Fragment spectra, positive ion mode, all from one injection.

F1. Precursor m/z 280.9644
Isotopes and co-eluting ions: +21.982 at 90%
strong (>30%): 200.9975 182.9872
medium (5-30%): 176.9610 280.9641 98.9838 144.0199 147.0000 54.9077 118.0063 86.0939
Neutral losses: HPO3 to 200.9975, H3PO4 to 182.9872. Ranked ion formulas (unconfirmed): C6H11KO6PS+ (64% of fragment height). RT 12.9 min. Collision energy 35.

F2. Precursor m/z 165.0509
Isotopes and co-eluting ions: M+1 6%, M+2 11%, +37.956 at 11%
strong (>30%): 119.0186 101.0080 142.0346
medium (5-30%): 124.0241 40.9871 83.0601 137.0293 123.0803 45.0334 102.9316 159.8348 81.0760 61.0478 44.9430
Reads as magnesium adduct ion (MgC6H9N2O2+). Estimated probability 0.65. RT 12.9 min. Collision energy 35.

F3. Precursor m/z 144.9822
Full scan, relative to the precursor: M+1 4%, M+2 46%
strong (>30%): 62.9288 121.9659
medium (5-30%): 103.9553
Reads as inorganic or metal-containing ion. Estimated probability 0.80. RT 12.9 min. Collision energy 35.

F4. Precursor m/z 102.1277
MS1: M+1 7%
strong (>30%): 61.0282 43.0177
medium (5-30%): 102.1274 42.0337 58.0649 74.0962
The ion is C6H16N+. May be an in-source fragment. Some main peaks are unassigned, so the spectrum may be mixed. RT 12.9 min. Collision energy 35.

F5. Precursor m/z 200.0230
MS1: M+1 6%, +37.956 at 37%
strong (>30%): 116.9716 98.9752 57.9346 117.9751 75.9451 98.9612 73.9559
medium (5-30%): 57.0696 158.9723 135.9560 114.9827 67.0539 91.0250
Reads as inorganic or metal-containing ion. Estimated probability 0.80. RT 12.9 min. Collision energy 35.

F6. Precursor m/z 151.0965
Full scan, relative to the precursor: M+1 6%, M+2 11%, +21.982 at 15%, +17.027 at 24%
strong (>30%): 45.0333 [C2H5O+]
medium (5-30%): 89.0594 [C4H9O2+ (loss of C2H6O2)]
[M+H]+ of C6H14O4; best candidate, uncertain: Triethylene glycol, OCCOCCOCCO. Estimated probability 0.56. RT 12.9 min. Collision energy 35.
Possible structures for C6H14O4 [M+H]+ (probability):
0.56 Triethylene glycol, OCCOCCOCCO
0.44 something else

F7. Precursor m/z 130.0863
strong (>30%): 70.0649 [C4H8N+ (loss of C2H4O2)]
medium (5-30%): 71.0489 [C4H7O+ (loss of C2H5NO)] 84.0806 [C5H10N+ (loss of CH2O2)] 60.0555 43.0541 [C3H7+ (loss of C3H5NO2)] 41.0385 [C3H5+ (loss of C3H7NO2)]
Ion C6H12NO2+, likely [M+H]+ of C6H11NO2; structure open. Estimated probability 0.83. The spectrum may be mixed. RT 12.9 min. Collision energy 35.

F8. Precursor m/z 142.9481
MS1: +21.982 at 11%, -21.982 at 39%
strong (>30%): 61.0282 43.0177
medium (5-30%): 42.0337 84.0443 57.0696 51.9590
No annotation. RT 12.9 min. Collision energy 35.

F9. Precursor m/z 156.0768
strong (>30%): 58.0649 [C3H8N+ (loss of C3H2N2O2)] 110.0709 [C5H8N3+ histidine immonium]
medium (5-30%): 83.0601 [C4H7N2+ (loss of C2H3NO2)] 93.0445 [C5H5N2+ (loss of CH5NO2)] 82.0523 56.0493 [C3H6N+] 95.0601 [C5H7N2+ (loss of CH3NO2)]
weak (<5%): 86.0962 156.0765 [C6H10N3O2+ precursor]
[M+H]+ of C6H9N3O2, probably histidine, NC(Cc1c[nH]cn1)C(=O)O. Likely class: Carboxylic acids and derivatives. Estimated probability 0.85. The spectrum may be mixed. RT 12.9 min. Collision energy 35.
Possible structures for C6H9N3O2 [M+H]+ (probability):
0.85 histidine, NC(Cc1c[nH]cn1)C(=O)O
0.15 something else

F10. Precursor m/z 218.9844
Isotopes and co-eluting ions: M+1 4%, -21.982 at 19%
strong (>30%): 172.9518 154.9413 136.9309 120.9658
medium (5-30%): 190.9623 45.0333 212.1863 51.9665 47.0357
Reads as inorganic or metal-containing ion. Estimated probability 0.80. RT 12.9 min. Collision energy 35.

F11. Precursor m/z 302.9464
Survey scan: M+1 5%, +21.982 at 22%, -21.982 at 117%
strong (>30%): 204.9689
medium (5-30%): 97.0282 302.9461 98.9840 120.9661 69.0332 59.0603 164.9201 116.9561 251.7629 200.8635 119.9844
Reads as inorganic or metal-containing ion. Estimated probability 0.80. RT 12.9 min. Collision energy 35.

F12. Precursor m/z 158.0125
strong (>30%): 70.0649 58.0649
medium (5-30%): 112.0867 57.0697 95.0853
Unknown. The spectrum may be mixed. RT 12.9 min. Collision energy 35.

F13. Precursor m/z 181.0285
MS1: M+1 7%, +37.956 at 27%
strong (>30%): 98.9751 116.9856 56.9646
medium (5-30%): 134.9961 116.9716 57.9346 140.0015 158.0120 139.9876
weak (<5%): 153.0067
Reads as inorganic or metal-containing ion. Estimated probability 0.80. RT 12.9 min. Collision energy 35.

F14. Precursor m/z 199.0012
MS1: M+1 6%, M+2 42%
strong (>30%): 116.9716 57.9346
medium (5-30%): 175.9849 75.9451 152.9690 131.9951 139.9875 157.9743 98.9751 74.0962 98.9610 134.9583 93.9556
Reads as inorganic or metal-containing ion. Estimated probability 0.80. RT 12.9 min. Collision energy 35.

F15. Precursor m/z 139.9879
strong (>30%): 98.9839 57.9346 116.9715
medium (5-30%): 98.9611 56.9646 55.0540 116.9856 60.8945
Reads as inorganic or metal-containing ion. Estimated probability 0.80. The spectrum may be mixed. RT 12.9 min. Collision energy 35.

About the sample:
Source: Homo sapiens
Acquired on: Thermo Orbitrap Fusion Lumos Tribrid
Run details: material: CAR-T cells; method: HILIC positive mode; treatment: untreated control; health: leukemia, short-term responder to CD19 CAR T therapy; outcome: Short term responders
Study: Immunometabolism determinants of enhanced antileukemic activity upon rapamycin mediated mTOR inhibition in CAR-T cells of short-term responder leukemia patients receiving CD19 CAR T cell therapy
